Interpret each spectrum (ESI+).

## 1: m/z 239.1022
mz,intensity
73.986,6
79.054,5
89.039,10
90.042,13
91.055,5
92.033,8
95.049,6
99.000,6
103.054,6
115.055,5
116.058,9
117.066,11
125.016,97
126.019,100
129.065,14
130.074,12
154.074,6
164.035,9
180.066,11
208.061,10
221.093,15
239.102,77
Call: The ion is C13H17ClNO+. What was isolated is the M+1 isotope of that ion. Observed at 4.7 min. Collision energy 53.

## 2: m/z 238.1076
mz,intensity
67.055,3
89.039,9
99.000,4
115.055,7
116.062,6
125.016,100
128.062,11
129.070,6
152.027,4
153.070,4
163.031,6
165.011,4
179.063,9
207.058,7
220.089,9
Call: Unassigned. The spectrum may be mixed. Observed at 4.7 min. Collision energy 53.

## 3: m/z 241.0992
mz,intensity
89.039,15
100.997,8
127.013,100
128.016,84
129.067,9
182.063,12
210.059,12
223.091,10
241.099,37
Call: Precursor loses H2O to 223.091, CH5N to 210.059. Observed at 4.7 min. Collision energy 53.

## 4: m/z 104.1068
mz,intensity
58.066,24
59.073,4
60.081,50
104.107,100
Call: Tentatively Choline, C[N+](C)(C)CCO or a related isomer (C5H14NO, [M]+). Confidence 0.62. Observed at 4.7 min. Collision energy 53.
Annotated peaks: 58.066 C3H8N+ (C2H6O lost); 60.081 C3H10N+ (C2H4O lost); 104.107 precursor
Structure candidates for C5H14NO [M]+, most likely first: Choline, C[N+](C)(C)CCO: 0.47; something else: 0.53

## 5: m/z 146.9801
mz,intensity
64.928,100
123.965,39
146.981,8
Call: Likely inorganic or metal-containing ion. Confidence 0.65. Observed at 4.7 min. Collision energy 53.

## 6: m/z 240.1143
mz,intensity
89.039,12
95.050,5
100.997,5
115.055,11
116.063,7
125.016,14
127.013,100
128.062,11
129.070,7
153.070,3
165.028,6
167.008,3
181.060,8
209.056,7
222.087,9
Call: Unassigned. The spectrum may be mixed. Observed at 4.7 min. Collision energy 53.

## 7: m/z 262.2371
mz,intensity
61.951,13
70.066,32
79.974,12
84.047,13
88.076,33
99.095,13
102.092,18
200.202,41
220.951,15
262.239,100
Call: Tentatively 2-[2-(2-hydroxyethoxy)ethyl-octylamino]ethanol, CCCCCCCCN(CCO)CCOCCO (C14H31NO3, [M+H]+). Likely class: Organonitrogen compounds. Confidence 0.63. Observed at 4.7 min. Collision energy 53.
Annotated peaks: 70.066 C4H8N+; 88.076 C4H10NO+; 102.092 C5H12NO+; 200.202 C12H26NO+ (C2H6O2 lost); 262.239 precursor
Structure candidates for C14H31NO3 [M+H]+, most likely first: 2-[2-(2-hydroxyethoxy)ethyl-octylamino]ethanol, CCCCCCCCN(CCO)CCOCCO: 0.63; something else: 0.37

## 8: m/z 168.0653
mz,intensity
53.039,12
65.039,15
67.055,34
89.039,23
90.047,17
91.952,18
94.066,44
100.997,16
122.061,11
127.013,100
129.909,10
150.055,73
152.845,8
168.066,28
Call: [M+H]+ of C8H9NO3, probably Pyridoxal, Cc1ncc(CO)c(C=O)c1O. Confidence 0.75. Observed at 4.7 min. Collision energy 53.
Annotated peaks: 53.039 C4H5+; 65.039 C5H5+; 67.055 C5H7+; 89.039 C7H5+ (CH5NO3 lost); 90.047 C7H6+•; 94.066 C6H8N+ (C2H2O3 lost); 122.061 C7H8NO+ (CH2O2 lost); 150.055 C8H8NO2+ (H2O lost); 168.066 precursor
Structure candidates for C8H9NO3 [M+H]+, most likely first: Pyridoxal, Cc1ncc(CO)c(C=O)c1O: 0.75; something else: 0.25

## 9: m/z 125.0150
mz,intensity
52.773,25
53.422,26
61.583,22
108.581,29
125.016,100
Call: The ion is C7H6Cl+. A better scan would help confirm this. Observed at 4.8 min. Collision energy 53.

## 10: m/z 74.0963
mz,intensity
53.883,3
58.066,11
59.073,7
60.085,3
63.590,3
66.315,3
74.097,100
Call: The ion is C4H12N+. Confidence 1.00. Observed at 4.8 min. Collision energy 53.
Annotated peaks: 58.066 C3H8N+ (CH4 lost); 74.097 precursor
Structure candidates, most likely first: Tetramethylammonium, C[N+](C)(C)C as [M]+: 0.30; N,N-Dimethylethylamine, CCN(C)C as [M+H]+: 0.14; Diethylamine, CCNCC as [M+H]+: 0.11; Isobutylamine, CC(C)CN as [M+H]+: 0.07; something else: 0.38

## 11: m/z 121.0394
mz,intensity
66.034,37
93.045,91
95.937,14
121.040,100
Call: Likely formula C6H4N2O ([M+H]+, ion C6H5N2O+). Confidence 0.80. Observed at 4.8 min. Collision energy 53.
Annotated peaks: 66.034 C4H4N+ (C2HNO lost); 93.045 C5H5N2+ (CO lost); 121.040 precursor

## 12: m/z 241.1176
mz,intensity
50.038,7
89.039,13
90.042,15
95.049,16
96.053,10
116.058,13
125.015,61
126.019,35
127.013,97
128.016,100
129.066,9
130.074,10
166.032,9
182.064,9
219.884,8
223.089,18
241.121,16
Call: Not annotated. The spectrum may be mixed. Observed at 4.8 min. Collision energy 53.

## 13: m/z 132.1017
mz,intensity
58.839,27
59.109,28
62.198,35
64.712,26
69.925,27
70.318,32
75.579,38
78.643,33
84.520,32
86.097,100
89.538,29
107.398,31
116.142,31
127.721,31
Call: Likely formula C6H13NO2 ([M+H]+, ion C6H14NO2+). Some main peaks are unassigned, so the spectrum may be mixed. Observed at 4.8 min. Collision energy 53.

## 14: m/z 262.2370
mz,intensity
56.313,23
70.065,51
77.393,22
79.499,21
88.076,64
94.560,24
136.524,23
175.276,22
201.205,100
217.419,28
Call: Tentative composition C14H32NO3+. A better scan would help confirm this. Some main peaks are unassigned, so the spectrum may be mixed. Observed at 4.8 min. Collision energy 53.

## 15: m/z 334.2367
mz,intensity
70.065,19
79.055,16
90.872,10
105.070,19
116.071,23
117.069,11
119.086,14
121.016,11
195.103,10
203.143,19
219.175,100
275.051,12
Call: Likely formula C20H31NO3 ([M+H]+, ion C20H32NO3+). Confidence 0.84. Observed at 4.8 min. Collision energy 53.
Annotated peaks: 70.065 C4H8N+; 79.055 C6H7+; 105.070 C8H9+; 116.071 C5H10NO2+; 117.069 C9H9+; 119.086 C9H11+; 203.143 C14H19O+; 219.175 C15H23O+
Structure candidates for C20H31NO3 [M+H]+, most likely first: CC(C)(C)c1cc(CN2CCCC2C(=O)O)cc(C(C)(C)C)c1O (in silico): 0.19; something else: 0.81

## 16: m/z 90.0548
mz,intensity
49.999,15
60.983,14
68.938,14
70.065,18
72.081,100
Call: The ion is C3H8NO2+. Some main peaks are unassigned, so the spectrum may be mixed. Observed at 4.8 min. Collision energy 53.

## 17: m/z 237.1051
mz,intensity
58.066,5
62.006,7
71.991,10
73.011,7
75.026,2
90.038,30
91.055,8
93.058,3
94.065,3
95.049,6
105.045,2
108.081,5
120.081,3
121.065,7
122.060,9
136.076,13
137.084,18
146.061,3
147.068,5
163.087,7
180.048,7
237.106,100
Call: Tentatively 4-(5,6-dihydro-4H-1,3-thiazin-2-ylamino)-3,5-dimethylphenol, Cc1cc(O)cc(C)c1NC1=NCCCS1 or a related isomer (C12H16N2OS, [M+H]+). Confidence 0.52. Observed at 4.9 min. Collision energy 53.
Annotated peaks: 58.066 C3H8N+; 62.006 CH4NS+; 71.991 C2H2NS+; 73.011 C3H5S+; 75.026 C3H7S+; 90.038 C3H8NS+; 91.055 C7H7+; 94.065 C6H8N+; 95.049 C6H7O+; 105.045 C6H5N2+; 108.081 C7H10N+; 120.081 C8H10N+; 121.065 C8H9O+; 122.060 C7H8NO+; 136.076 C8H10NO+; 137.084 C8H11NO+•; 146.061 C9H8NO+ (C3H9NS lost); 147.068 C9H9NO+•; 163.087 C9H11N2O+ (C3H6S lost); 180.048 C9H10NOS+ (C3H7N lost); 237.106 precursor
Structure candidates for C12H16N2OS [M+H]+, most likely first: 4-(5,6-dihydro-4H-1,3-thiazin-2-ylamino)-3,5-dimethylphenol, Cc1cc(O)cc(C)c1NC1=NCCCS1: 0.41; 3-(5,6-dihydro-4H-1,3-thiazin-2-ylamino)-2,4-dimethylphenol, Cc1ccc(O)c(C)c1NC1=NCCCS1: 0.14; something else: 0.45

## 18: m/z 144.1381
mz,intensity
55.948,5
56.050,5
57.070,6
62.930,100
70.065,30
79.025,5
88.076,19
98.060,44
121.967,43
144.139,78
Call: Likely formula C8H17NO ([M+H]+, ion C8H18NO+). Some main peaks are unassigned, so the spectrum may be mixed. Observed at 4.9 min. Collision energy 53.

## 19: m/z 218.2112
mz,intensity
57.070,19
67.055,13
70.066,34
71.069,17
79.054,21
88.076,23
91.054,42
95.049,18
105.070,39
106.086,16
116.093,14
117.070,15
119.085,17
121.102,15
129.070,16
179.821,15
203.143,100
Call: The ion is C12H28NO2+. Observed at 4.9 min. Collision energy 53.

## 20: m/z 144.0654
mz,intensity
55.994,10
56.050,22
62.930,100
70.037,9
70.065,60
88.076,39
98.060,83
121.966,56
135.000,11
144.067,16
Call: Tentative composition C6H10NO3+. Confidence 0.80. The spectrum may be mixed. Observed at 4.9 min. Collision energy 53.
Annotated peaks: 56.050 C3H6N+ (C3H4O3 lost); 70.065 C4H8N+ (C2H2O3 lost); 88.076 C4H10NO+ (C2O2 lost); 98.060 C5H8NO+ (CH2O2 lost); 144.067 precursor
Structure candidates for C6H9NO3 [M+H]+, most likely first: 2,5-dimethyl-4,5-dihydro-1,3-oxazole-4-carboxylic acid, CC1=NC(C(=O)O)C(C)O1: 0.25; CC1=NC(C(=O)O)CCO1 (in silico): 0.07; O=C1CCCC(C(=O)O)N1: 0.04; something else: 0.64

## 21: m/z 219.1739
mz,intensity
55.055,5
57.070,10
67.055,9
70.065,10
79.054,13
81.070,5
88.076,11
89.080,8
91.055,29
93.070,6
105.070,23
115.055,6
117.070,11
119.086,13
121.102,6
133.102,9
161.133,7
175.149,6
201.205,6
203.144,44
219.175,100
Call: Unassigned. The spectrum may be mixed. Observed at 4.9 min. Collision energy 53.

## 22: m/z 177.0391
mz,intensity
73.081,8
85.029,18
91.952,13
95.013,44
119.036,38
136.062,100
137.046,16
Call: Likely formula C6H8O6 ([M+H]+, ion C6H9O6+). Some main peaks are unassigned, so the spectrum may be mixed. Observed at 4.9 min. Collision energy 53.

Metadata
Sample origin: Rattus norvegicus
MS platform: Thermo Q Exactive Orbitrap
Study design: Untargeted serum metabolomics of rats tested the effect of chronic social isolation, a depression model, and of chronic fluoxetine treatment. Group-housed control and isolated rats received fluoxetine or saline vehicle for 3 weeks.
Run details: treatment: fluoxetine; dose: 15 mg/kg/day; time: 3 weeks treatment; health: chronic social isolation (depression model); material: serum
Study: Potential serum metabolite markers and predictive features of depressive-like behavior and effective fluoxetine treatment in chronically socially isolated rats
